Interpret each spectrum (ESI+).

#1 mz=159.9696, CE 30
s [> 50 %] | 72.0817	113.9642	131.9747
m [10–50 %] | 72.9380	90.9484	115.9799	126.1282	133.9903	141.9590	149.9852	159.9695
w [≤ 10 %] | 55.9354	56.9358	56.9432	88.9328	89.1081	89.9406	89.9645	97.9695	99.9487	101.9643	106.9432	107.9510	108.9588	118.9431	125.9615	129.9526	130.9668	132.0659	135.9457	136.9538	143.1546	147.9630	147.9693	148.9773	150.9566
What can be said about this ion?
Reads as inorganic or metal-containing ion. Estimated probability 0.80.

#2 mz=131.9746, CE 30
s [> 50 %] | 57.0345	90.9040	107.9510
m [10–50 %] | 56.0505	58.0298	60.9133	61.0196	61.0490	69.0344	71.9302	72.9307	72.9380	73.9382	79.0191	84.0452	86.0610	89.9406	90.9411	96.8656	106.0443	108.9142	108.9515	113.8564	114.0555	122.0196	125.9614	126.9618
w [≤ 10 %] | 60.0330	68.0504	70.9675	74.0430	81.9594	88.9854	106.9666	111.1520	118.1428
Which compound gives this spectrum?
Reads as inorganic or metal-containing ion. Estimated probability 0.65.

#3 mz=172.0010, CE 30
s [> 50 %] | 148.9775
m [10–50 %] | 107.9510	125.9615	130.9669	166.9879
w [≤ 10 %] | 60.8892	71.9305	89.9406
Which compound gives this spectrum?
Reads as inorganic or metal-containing ion. Estimated probability 0.80.

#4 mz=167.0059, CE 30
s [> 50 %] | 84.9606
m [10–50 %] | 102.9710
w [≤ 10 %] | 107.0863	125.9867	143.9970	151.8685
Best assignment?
Reads as inorganic or metal-containing ion. Estimated probability 0.80.

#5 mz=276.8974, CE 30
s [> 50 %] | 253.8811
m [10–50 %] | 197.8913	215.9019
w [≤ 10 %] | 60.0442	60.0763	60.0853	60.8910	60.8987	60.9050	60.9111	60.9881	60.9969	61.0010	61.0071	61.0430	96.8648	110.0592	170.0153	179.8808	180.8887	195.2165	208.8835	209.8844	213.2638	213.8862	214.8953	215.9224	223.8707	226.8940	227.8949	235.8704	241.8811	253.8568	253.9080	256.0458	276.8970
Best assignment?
Reads as inorganic or metal-containing ion. Estimated probability 0.80.

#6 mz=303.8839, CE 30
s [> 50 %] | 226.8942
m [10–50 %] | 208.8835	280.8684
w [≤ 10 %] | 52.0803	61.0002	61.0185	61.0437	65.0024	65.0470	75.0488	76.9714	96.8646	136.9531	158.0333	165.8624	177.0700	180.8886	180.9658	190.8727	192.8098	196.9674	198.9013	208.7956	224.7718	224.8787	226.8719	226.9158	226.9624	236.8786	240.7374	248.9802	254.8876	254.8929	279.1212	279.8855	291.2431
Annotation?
Reads as inorganic or metal-containing ion. Estimated probability 0.65.

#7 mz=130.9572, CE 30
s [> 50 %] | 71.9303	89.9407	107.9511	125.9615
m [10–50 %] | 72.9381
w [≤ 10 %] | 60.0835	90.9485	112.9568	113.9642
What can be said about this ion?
Reads as inorganic or metal-containing ion. Estimated probability 0.80.

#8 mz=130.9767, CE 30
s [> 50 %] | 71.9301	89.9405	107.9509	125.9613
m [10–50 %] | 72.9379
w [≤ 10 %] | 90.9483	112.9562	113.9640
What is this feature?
Reads as inorganic or metal-containing ion. Estimated probability 0.80.
